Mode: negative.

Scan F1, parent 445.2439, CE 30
{[57.0347, 31.81](C3H5O-) [59.0139, 100.00](C2H3O2-) [87.0091, 28.00](C3H3O3-) [88.9346, 25.02] [151.1933, 25.68] [385.0265, 26.76]}
Assignment: Best ion formula, uncertain: C22H37O9-. The spectrum may be mixed. tR 4.7 min.

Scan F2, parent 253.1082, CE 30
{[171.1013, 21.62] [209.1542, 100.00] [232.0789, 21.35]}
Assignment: Best ion formula, uncertain: C13H17O5-. Another ion of the same compound would help confirm this. The spectrum may be mixed. tR 4.7 min.

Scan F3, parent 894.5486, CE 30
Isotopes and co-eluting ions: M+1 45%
{[171.8773, 23.44] [221.9260, 22.79] [279.2332, 100.00](C18H31O2-) [281.2493, 37.50](C18H33O2-) [301.2180, 35.18](C20H29O2-) [318.3066, 20.07] [408.3127, 21.13](C24H42NO4-)}
Assignment: [M+CH3COO]- of C46H78NO10P; a weak lead is CCCCCC=CCC=CCC=CC=CC(O)CCCC(=O)OC(COC(=O)CCCCCCCCc1oc(CCC)c(C)c1C)COP(=O)([O-])OCC[N+](C)(C)C or something close to it. Class: Glycerophospholipids. A better scan would help confirm this. tR 4.7 min.

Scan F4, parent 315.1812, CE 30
{[59.0138, 100.00](C2H3O2-) [87.0088, 27.34](C3H3O3-) [91.0221, 38.94] [110.9226, 11.79] [255.2340, 31.13] [266.1384, 12.48] [315.1831, 18.21](C16H27O6- (precursor))}
Assignment: Best ion formula, uncertain: C16H27O6-. Another ion of the same compound would help confirm this. The spectrum may be mixed. tR 4.7 min.

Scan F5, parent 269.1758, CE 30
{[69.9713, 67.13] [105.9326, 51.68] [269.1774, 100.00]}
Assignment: Best ion formula, uncertain: C15H25O4-. A better scan would help confirm this. The spectrum may be mixed. tR 4.7 min.

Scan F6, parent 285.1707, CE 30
{[59.0139, 100.00](C2H3O2-) [87.0087, 53.69](C3H3O3-) [121.0298, 50.08](C7H5O2-) [285.1714, 83.67](C15H25O5- (precursor))}
Assignment: Best ion formula, uncertain: C15H25O5-. The spectrum may be mixed. tR 4.7 min.

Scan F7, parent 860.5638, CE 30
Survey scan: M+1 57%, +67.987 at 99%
{[109.9971, 14.89] [267.2337, 66.50](C17H31O2-) [311.2230, 100.00](C18H31O4-) [492.3014, 14.59](C28H45O5P-•) [786.5297, 70.95](C42H77NO10P- loss of C3H6O2)}
Assignment: Best ion formula, uncertain: C45H83NO12P-. tR 4.7 min.

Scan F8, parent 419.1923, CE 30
{[57.0346, 23.43](C3H5O-) [59.0138, 100.00](C2H3O2-) [61.9885, 18.48] [97.0663, 20.53](C6H9O-) [117.9944, 18.12] [139.0756, 19.45](C8H11O2-) [255.2353, 31.69] [408.8998, 15.11] [416.3643, 18.08]}
Assignment: Ion formula C19H31O10-; adduct and structure open. A better scan would help confirm this. The spectrum may be mixed. tR 4.7 min.

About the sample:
Source: Caenorhabditis elegans
Acquired on: Thermo Orbitrap ID-X Tribrid
Sample: material: whole worms (day 1 adults); time: day 1 adult; method: negative mode lipidomics, C18; genotype: osm-8(dr170) mutant; medium: NGM plates with OP50, 51 mM NaCl; sample source: C.Elegans tissue
Study: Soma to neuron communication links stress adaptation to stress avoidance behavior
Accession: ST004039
